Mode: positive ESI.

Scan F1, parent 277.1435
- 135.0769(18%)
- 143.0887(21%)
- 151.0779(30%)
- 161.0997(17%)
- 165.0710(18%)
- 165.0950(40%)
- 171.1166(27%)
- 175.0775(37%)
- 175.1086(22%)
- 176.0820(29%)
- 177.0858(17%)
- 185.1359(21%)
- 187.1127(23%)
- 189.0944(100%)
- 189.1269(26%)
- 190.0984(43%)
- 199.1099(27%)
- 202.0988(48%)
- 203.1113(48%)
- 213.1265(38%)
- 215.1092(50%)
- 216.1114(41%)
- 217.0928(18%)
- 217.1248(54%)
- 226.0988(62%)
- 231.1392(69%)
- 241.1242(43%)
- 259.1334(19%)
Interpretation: Composition C16H21O4+; not identified further. RT 5.0 min.
Possible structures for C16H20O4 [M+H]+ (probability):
- CC(=CCC1=C(C)C(=O)C(C)=C(C)C1=O)CCC(=O)O 0.15
- CC1=C(C)C(=O)C(CCC2(C)CCC(=O)O2)=C(C)C1=O 0.09
- C=CCC1=C(C)C(=O)C(C(C)(C)CC(=O)O)=C(C)C1=O 0.04
- something else 0.72

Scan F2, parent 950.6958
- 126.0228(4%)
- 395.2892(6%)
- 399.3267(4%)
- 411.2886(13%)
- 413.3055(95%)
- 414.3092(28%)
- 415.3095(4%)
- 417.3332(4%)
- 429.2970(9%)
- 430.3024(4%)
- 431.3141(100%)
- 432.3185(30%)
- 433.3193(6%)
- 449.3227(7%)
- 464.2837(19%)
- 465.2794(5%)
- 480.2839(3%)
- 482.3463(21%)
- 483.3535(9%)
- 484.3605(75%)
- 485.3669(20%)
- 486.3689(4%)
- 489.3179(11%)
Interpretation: Tentatively CC(CCC(O)C(C)C(=O)O)C1CCC2C3C(O)CC4CC(O)CCC4(C)C3CC(O)C12C or a related isomer (C27H46O6, [2M+NH4]+). Another ion of the same compound would help confirm this. RT 5.0 min.

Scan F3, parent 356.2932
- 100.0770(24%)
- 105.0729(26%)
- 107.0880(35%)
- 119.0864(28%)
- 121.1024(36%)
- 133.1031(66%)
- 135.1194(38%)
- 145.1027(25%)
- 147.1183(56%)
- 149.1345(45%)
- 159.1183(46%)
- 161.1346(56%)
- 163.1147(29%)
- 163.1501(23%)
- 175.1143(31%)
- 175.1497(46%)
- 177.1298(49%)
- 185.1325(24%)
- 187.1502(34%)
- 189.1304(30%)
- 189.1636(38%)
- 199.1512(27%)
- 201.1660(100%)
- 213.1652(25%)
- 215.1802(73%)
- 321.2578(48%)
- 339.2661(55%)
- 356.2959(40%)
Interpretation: Ion formula probably C24H38NO+. RT 5.1 min.
Possible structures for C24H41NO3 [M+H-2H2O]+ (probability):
- CC(CCC(N)=O)C1CCC2C3C(O)CC4CC(O)CCC4(C)C3CCC12C 0.23
- CC(CCC(N)=O)C1CCC2C3CC(O)C4CC(O)CCC4(C)C3CCC12C (in silico) 0.07
- something else 0.70

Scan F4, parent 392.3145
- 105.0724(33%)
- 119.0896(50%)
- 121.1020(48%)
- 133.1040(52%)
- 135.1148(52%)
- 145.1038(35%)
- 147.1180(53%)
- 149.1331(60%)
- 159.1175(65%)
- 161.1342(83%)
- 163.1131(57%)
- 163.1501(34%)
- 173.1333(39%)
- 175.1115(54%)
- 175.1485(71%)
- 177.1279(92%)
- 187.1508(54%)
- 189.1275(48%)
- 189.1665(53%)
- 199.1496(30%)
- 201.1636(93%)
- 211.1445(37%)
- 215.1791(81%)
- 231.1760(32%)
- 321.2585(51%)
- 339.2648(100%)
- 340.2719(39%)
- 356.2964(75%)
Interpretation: Ion C24H42NO3+, likely [M+H]+ of C24H41NO3; structure open. Likely class: Steroids and steroid derivatives. RT 5.1 min.
Possible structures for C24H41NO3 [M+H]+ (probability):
- CC(CCC(N)=O)C1CCC2C3C(O)CC4CC(O)CCC4(C)C3CCC12C 0.23
- CC(CCC(N)=O)C1CCC2C3CC(O)C4CC(O)CCC4(C)C3CCC12C (in silico) 0.08
- something else 0.69

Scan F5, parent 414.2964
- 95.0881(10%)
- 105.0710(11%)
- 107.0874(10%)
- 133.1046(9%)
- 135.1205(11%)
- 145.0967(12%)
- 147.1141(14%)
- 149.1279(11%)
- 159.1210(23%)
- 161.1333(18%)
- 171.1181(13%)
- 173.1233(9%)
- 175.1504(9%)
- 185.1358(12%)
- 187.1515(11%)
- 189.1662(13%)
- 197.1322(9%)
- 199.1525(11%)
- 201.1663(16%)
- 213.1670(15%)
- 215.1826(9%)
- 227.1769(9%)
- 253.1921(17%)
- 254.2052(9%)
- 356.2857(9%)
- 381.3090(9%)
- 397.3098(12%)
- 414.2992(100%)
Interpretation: Composition C26H40NO3+; not identified further. This scan alone may not settle the call. RT 5.1 min.

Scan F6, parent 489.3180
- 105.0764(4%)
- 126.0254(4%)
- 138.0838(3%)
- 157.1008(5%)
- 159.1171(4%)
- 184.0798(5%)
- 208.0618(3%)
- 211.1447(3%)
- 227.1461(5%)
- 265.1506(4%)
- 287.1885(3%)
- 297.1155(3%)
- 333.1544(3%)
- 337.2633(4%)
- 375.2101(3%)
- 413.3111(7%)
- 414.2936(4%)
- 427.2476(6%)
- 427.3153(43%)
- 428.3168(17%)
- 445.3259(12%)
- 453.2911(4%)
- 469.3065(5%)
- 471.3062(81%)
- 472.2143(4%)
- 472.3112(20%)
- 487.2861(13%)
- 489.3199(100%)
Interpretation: Ion C27H46NaO6+, likely [M+Na]+ of C27H46O6; structure open. Likely class: Steroids and steroid derivatives. RT 5.2 min.
Possible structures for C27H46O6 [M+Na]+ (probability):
- CC(CCC(O)C(C)C(=O)O)C1CCC2C3C(O)CC4CC(O)CCC4(C)C3CC(O)C12C 0.07
- CC(CCCC(C)(O)C(=O)O)C1CCC2C3C(O)CC4CC(O)CCC4(C)C3CC(O)C12C 0.05
- something else 0.88

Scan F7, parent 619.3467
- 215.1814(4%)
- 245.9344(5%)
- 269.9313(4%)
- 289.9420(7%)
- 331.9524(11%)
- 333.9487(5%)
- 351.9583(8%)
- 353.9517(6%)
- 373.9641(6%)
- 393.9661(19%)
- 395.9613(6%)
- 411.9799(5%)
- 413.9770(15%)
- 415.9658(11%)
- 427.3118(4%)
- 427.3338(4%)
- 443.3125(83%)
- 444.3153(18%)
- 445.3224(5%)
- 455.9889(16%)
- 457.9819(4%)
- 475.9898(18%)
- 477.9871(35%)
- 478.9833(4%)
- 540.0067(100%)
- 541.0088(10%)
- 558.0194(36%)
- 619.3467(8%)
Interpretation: Ion formula probably C32H52NaO10+. Another ion of the same compound would help confirm this. Much of the strong signal is not assigned to this ion. RT 5.2 min.

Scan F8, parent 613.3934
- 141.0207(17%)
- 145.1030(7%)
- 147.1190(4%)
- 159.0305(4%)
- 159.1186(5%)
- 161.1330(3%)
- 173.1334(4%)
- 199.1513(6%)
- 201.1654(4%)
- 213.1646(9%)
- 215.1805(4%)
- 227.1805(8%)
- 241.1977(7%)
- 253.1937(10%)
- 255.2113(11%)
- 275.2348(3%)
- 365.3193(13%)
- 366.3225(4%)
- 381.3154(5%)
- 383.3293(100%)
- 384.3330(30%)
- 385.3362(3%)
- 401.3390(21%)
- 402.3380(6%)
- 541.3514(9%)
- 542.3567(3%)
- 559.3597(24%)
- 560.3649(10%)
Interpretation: Tentatively cholestane-3,7,12,25-tetrol-3-glucuronide, CC(CCCC(C)(C)O)C1CCC2C3C(O)CC4CC(OC5OC(C(=O)O)C(O)C(O)C5O)CCC4(C)C3CC(O)C12C or a related isomer (C33H56O10, [M+H]+). Likely class: Steroids and steroid derivatives. RT 5.3 min.
Possible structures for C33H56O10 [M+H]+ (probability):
- cholestane-3,7,12,25-tetrol-3-glucuronide, CC(CCCC(C)(C)O)C1CCC2C3C(O)CC4CC(OC5OC(C(=O)O)C(O)C(O)C5O)CCC4(C)C3CC(O)C12C 0.19
- something else 0.81

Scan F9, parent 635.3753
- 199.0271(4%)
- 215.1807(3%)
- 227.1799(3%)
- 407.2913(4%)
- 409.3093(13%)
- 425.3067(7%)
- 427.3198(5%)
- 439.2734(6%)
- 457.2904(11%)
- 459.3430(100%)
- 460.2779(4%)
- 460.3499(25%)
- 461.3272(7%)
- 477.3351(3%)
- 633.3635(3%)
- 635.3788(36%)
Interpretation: Ion C33H56NaO10+, likely [M+Na]+ of C33H56O10; structure open. Likely class: Steroids and steroid derivatives. This scan alone may not settle the call. RT 5.3 min.
Possible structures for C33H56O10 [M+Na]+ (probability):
- cholestane-3,7,12,25-tetrol-3-glucuronide, CC(CCCC(C)(C)O)C1CCC2C3C(O)CC4CC(OC5OC(C(=O)O)C(O)C(O)C5O)CCC4(C)C3CC(O)C12C 0.14
- CC(C)CC(CC(C)C1CCC2C3C(O)CC4CC(O)CCC4(C)C3CC(O)C12C)OC1OC(C(=O)O)C(O)C(O)C1O 0.03
- something else 0.83

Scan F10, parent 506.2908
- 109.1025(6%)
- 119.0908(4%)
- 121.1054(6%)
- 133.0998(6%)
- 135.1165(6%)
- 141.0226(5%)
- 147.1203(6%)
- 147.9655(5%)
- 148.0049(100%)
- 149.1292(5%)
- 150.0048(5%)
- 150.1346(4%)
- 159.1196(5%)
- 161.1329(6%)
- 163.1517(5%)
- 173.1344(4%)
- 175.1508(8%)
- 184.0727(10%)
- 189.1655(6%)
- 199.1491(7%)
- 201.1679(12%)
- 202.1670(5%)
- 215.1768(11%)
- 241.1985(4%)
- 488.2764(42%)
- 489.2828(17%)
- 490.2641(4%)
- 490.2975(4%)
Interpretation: Likely Taurolithocholic acid, CC(CCC(=O)NCCS(=O)(=O)O)C1CCC2C3CCC4CC(O)CCC4(C)C3CCC12C or a close isomer (C26H45NO5S, [M+Na]+). Likely class: Steroids and steroid derivatives. RT 5.3 min.
Possible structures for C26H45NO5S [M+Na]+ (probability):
- CC(CCC(=O)NCCS(=O)(=O)O)C1CCC2C3C(O)CC4CCCCC4(C)C3CCC12C 0.10
- Taurolithocholic acid, CC(CCC(=O)NCCS(=O)(=O)O)C1CCC2C3CCC4CC(O)CCC4(C)C3CCC12C 0.04
- something else 0.86

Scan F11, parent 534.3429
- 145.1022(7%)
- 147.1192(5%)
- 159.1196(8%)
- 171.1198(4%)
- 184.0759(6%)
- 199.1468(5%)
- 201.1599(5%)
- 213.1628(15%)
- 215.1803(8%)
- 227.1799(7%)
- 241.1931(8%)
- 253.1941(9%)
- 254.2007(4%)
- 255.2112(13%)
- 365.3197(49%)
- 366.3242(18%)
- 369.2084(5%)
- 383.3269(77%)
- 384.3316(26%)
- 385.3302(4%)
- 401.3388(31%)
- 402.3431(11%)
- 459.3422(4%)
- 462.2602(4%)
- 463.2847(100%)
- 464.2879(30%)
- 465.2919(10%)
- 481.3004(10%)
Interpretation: Fragment formulas: 481.3004 C27H45O5S+, 463.2847 C27H43O4S+, 255.2112 C19H27+, 213.1628 C16H21+. Ion formula probably C27H52NO7S+. RT 5.4 min.

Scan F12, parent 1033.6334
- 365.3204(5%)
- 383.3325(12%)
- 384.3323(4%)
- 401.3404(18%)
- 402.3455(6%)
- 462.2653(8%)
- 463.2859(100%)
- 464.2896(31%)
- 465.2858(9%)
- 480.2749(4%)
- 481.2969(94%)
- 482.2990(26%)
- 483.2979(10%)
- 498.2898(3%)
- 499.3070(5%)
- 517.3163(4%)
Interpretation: Ion formula probably C54H97O14S2+. Likely class: Steroids and steroid derivatives. RT 5.4 min.

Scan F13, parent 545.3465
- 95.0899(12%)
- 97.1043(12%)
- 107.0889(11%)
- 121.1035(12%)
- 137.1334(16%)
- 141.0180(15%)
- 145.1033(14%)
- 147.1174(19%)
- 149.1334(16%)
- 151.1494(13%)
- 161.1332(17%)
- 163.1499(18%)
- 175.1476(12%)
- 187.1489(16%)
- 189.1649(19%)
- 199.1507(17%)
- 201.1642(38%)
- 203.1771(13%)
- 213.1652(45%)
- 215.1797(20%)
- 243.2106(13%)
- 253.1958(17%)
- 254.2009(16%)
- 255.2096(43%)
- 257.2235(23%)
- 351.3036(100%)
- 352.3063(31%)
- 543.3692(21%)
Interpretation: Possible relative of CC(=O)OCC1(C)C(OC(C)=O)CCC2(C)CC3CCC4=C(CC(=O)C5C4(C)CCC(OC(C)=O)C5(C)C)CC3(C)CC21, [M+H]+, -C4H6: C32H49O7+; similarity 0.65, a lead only. By mass alone: 163.1499 C12H19+, 151.1494 C11H19+, 149.1334 C11H17+, 137.1334 C10H17+. RT 5.4 min.

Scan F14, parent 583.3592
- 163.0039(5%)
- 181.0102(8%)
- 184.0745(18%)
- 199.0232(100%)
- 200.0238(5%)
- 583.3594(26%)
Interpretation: Ion formula probably C33H52NaO7+. Another ion of the same compound would help confirm this. RT 5.5 min.

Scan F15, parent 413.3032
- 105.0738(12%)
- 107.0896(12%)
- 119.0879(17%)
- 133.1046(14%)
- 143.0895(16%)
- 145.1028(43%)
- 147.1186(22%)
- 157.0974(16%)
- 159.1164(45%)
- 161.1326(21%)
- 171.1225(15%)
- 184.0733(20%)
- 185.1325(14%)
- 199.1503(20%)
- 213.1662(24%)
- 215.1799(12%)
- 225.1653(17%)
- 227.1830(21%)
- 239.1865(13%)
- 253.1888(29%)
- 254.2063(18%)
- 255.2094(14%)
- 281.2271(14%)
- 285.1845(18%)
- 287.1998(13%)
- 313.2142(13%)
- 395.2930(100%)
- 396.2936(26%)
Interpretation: Ion formula probably C27H41O3+. Likely class: Steroids and steroid derivatives. RT 5.6 min.

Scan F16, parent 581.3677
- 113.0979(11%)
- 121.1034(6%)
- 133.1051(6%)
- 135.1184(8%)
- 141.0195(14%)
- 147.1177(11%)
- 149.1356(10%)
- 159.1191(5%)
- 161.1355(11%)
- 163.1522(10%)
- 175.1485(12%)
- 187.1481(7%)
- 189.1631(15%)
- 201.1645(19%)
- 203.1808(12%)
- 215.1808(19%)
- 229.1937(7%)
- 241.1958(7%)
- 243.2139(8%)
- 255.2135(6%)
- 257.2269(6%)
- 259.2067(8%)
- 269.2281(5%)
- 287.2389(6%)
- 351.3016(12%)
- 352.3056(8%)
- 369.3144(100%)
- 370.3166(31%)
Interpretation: Ion formula probably C32H53O9+. This scan alone may not settle the call. RT 5.6 min.

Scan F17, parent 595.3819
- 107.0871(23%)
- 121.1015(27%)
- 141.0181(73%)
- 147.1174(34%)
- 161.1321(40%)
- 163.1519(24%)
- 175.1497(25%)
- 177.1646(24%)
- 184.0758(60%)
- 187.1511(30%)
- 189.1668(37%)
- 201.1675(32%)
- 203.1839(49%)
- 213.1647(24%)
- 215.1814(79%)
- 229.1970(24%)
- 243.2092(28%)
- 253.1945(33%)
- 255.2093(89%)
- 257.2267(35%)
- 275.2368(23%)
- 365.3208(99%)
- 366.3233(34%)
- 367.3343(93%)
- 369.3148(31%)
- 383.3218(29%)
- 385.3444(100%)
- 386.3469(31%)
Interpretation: By mass alone: 107.0871 C8H11+. RT 5.7 min.

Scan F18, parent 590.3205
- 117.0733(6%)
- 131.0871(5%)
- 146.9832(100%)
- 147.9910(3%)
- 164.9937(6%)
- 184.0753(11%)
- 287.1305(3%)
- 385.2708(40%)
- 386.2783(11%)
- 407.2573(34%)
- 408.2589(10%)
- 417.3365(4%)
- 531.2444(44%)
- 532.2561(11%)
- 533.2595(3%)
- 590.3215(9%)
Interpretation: Main product ions: 531.2444 C27H41NaO7P+, 131.0871 C10H11+. Tentatively the lipid LPC 22:6 (C30H50NO7P, [M+Na]+). RT 5.7 min.

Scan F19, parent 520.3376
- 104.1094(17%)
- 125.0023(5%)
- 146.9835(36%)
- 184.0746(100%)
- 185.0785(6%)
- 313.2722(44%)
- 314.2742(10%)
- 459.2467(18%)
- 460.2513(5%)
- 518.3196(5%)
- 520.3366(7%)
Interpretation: Fragments: 313.2722 C19H37O3+, 146.9835 C4H4O4P+. Tentatively the lipid LPC 18:2 (C26H50NO7P, [M+H]+). RT 5.8 min.

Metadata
Source given for the study: animalia
Instrument: maXis
Preparation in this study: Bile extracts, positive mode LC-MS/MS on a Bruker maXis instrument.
Material: bile
Method: positive mode LC-MS/MS, maXis
Project: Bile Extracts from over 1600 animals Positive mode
Keywords: Bile Acids, Animals, Bile Salts
